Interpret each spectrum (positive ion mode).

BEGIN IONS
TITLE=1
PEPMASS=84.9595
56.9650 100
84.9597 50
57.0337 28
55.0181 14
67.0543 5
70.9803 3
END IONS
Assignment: Reads as inorganic or metal-containing ion. Confidence 0.80. Elutes at 6.9 min. CE 60.

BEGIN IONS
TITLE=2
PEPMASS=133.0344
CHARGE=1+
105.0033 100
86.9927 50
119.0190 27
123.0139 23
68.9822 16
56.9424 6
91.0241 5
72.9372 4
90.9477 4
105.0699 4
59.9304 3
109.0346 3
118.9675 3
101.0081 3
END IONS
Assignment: Reads as magnesium adduct ion (MgC3H9O4+). Confidence 0.97. Elutes at 6.9 min. CE 60.

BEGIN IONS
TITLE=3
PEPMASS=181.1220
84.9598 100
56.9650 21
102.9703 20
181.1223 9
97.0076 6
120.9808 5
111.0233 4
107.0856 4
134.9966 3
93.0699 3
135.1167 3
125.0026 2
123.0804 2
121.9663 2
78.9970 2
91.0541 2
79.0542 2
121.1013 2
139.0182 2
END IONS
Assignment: Best ion formula, uncertain: C11H17O2+. This spectrum alone may not be enough to confirm it. Some main peaks are unassigned, so the spectrum may be mixed. The spectrum may be mixed. Elutes at 7.0 min. CE 60.

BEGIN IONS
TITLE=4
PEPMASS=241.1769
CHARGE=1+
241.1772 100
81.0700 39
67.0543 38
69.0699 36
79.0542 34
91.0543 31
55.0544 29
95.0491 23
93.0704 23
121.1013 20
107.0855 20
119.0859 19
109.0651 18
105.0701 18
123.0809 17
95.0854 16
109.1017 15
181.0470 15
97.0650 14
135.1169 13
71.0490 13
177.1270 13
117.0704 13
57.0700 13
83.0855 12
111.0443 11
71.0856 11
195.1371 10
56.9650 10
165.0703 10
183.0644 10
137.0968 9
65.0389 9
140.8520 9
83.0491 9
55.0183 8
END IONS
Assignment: Fragments with one fitting formula: 71.0856 C5H11+, 57.0700 C4H9+. The spectrum may be mixed. Elutes at 7.0 min. CE 60.

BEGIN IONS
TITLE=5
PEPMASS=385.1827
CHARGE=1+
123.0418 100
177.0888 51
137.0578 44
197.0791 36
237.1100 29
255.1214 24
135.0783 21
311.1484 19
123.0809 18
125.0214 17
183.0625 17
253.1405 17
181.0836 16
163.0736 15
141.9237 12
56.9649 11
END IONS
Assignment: Losses from the precursor: C5H8O4 to 253.1405. Ranked ion formulas (unconfirmed): C17H30NaO8+ (73% of fragment height). Top candidate: [M+Na]+ of C17H30O8. Under C17H30NaO8+: fragment formulas: 311.1484 C16H23O6+, 255.1214 C11H20NaO5+, 253.1405 C12H22NaO4+, 237.1100 C11H18NaO4+, 197.0791 C8H14NaO4+, 183.0625 C7H12NaO4+, 181.0836 C8H14NaO3+, 177.0888 C9H14NaO2+, 163.0736 C8H12NaO2+, 137.0578 C6H10NaO2+, 135.0783 C7H12NaO+, 125.0214 C4H6NaO3+, 123.0809 C8H11O+, 123.0418 C5H8NaO2+. Elutes at 7.0 min. CE 60.

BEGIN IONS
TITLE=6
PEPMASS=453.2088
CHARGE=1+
291.1569 100 C15H24NaO4+ (loss of C6H10O5)
114.0914 9
453.2130 8 precursor
291.1273 3
221.1147 2
96.0806 2
END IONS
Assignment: Best ion formula, uncertain: C21H34NaO9+. Confidence 0.72. Elutes at 7.0 min. CE 60.

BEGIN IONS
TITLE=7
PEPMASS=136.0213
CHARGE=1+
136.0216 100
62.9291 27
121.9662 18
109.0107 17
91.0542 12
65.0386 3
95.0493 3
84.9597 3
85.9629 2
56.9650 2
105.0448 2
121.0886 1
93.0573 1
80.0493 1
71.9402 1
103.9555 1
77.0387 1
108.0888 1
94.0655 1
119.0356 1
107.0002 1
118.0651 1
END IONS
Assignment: Best ion formula, uncertain: C7H6NS+. Elutes at 7.0 min. CE 60.

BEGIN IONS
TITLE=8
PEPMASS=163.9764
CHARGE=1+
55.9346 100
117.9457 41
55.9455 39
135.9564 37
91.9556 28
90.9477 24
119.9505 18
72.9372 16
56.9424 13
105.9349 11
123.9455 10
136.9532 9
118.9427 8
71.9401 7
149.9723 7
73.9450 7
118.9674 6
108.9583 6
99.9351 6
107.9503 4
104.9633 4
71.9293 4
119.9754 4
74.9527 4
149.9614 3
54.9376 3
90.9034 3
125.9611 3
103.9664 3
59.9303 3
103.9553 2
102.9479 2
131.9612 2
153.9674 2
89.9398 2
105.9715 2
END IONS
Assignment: Reads as inorganic or metal-containing ion. Confidence 0.80. Elutes at 6.9 min. CE 60.

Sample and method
Instrument: Thermo Q Exactive Orbitrap
Run details: method: positive mode, data-dependent top5 MS2; run type: pooled QC; chromatography: Reversed phase; ACQUITY UPLC BEH C18 (100 x 2.1mm,1.7um); material: Plant
Project: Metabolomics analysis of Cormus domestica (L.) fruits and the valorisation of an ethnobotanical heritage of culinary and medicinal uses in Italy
